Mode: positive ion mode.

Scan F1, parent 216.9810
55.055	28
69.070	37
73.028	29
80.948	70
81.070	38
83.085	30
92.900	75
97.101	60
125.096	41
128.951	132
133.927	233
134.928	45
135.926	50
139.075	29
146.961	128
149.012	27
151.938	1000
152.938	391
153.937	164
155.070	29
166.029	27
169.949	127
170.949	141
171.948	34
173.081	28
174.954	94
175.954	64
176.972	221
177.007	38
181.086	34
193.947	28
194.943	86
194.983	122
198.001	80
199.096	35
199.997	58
Reads as inorganic or metal-containing ion. Estimated probability 0.80. Observed at 0.3 min.

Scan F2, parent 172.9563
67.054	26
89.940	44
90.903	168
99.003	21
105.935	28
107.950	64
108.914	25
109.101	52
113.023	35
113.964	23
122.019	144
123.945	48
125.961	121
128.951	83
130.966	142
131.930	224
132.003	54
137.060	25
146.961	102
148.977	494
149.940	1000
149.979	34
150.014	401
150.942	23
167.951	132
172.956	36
Reads as inorganic or metal-containing ion. Estimated probability 0.80. Observed at 0.3 min.

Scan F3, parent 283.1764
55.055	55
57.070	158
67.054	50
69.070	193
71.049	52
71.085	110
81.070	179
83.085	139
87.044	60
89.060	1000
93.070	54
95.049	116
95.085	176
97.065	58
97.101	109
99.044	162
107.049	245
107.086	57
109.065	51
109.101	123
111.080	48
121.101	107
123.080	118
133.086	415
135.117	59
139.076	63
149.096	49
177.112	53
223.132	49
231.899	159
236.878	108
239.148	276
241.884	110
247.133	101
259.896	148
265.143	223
Ion formula probably C13H23N4O3+. This spectrum alone may not be enough to confirm it. Estimated probability 0.59. Observed at 0.4 min.

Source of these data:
MS platform: Q Exactive
Method: C18 positive ESI Q Exactive Plus
Run type: standard
Project: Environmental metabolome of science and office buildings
